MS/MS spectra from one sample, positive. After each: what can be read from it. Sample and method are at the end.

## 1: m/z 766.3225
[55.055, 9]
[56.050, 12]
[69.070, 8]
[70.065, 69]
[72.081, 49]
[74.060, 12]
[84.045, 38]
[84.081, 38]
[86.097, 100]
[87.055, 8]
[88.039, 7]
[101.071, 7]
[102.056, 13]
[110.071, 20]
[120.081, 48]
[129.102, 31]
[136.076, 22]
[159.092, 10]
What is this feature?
No formula scored well. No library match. RT 2.1 min.

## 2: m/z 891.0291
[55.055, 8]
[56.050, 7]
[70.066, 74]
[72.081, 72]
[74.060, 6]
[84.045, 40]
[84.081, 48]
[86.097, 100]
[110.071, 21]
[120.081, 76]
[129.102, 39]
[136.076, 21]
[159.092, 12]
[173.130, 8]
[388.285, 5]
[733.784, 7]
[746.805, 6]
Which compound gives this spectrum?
No formula scored well. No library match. RT 2.3 min.

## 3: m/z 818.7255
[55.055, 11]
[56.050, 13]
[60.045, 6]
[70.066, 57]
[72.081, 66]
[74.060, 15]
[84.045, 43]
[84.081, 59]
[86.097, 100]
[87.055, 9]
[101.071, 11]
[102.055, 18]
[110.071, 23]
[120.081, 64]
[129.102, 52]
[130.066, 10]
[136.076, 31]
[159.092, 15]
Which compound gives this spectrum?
No formula scored well. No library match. RT 2.0 min.

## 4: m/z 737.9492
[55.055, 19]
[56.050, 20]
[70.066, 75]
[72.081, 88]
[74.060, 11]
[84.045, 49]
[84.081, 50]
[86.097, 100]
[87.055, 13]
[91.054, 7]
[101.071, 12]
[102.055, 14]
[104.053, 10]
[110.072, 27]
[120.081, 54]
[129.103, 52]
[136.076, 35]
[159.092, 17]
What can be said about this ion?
No formula scored well. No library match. RT 2.2 min.

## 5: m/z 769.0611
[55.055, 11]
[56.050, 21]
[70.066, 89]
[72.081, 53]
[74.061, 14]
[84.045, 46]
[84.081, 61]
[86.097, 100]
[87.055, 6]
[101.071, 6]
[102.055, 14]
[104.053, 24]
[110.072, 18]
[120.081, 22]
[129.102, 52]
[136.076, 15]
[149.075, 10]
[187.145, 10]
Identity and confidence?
No formula scored well. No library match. RT 2.2 min.

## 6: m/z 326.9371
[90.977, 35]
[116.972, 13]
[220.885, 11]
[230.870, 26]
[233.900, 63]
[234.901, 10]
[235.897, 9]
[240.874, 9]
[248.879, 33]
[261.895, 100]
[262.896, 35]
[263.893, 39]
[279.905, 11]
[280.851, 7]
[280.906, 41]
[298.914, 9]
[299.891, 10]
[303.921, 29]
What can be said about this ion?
Reads as inorganic or metal-containing ion. (p = 0.80). RT 6.0 min.

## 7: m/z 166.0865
[83.061, 4]
[103.054, 4]
[120.081, 100] (C8H10N+ (loss of CH2O2))
[121.085, 4]
[124.087, 72]
[125.071, 4]
[148.087, 4]
What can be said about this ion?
[M+H]+ of C9H11NO2; a weak lead is Phenylalanine, NC(Cc1ccccc1)C(=O)O or something close to it. Class: Carboxylic acids and derivatives. (p = 0.69). RT 4.9 min.
Ranked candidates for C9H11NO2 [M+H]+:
  0.45 Phenylalanine, NC(Cc1ccccc1)C(=O)O
  0.55 none of these

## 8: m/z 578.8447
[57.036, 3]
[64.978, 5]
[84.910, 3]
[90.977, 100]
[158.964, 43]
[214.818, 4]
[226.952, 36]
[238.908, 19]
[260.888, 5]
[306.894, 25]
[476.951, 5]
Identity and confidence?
Reads as inorganic or metal-containing ion. (p = 0.80). RT 5.9 min.

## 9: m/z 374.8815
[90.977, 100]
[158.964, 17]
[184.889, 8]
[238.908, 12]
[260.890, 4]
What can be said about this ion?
Reads as inorganic or metal-containing ion. (p = 0.80). RT 6.0 min.

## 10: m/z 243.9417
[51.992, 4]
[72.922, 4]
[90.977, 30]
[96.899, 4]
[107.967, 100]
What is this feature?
Reads as inorganic or metal-containing ion. (p = 0.65). RT 3.2 min.

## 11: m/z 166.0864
[120.081, 100] (C8H10N+ (loss of CH2O2))
[124.087, 62]
[148.088, 4]
Identity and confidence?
[M+H]+ of C9H11NO2; a weak lead is Phenylalanine, NC(Cc1ccccc1)C(=O)O or something close to it. Class: Carboxylic acids and derivatives. (p = 0.68). RT 4.2 min.
Ranked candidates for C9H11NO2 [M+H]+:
  0.45 Phenylalanine, NC(Cc1ccccc1)C(=O)O
  0.55 none of these

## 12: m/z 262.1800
[57.070, 8] (C4H9+)
[58.066, 40] (C3H8N+)
[74.912, 6]
[90.977, 9]
[94.021, 6]
[171.058, 6]
[236.246, 5]
[262.180, 100] (C16H24NO2+ (precursor))
What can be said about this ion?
Best ion formula, uncertain: C16H24NO2+. A better scan would help confirm this. (p = 0.87). RT 2.5 min.
Ranked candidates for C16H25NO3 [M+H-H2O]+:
  0.30 Axomadol, COc1cccc(C2(O)CC(O)CCC2CN(C)C)c1
  0.70 none of these

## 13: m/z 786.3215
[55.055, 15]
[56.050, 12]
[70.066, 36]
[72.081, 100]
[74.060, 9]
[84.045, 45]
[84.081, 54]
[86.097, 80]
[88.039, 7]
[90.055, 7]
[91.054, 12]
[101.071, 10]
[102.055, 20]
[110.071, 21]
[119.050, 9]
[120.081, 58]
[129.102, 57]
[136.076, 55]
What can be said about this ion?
No formula scored well. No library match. RT 2.0 min.

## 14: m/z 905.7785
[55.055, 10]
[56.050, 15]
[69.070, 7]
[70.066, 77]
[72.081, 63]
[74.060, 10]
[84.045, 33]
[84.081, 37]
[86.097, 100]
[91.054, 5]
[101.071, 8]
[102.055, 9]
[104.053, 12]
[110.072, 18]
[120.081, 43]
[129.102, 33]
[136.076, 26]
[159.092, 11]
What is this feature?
No formula scored well. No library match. RT 2.2 min.

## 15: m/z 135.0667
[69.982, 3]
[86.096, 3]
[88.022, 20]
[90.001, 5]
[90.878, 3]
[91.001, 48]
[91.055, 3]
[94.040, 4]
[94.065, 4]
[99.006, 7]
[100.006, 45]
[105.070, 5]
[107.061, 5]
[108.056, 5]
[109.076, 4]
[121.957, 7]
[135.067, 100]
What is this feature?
Best ion formula, uncertain: C6H7N4+. RT 2.4 min.
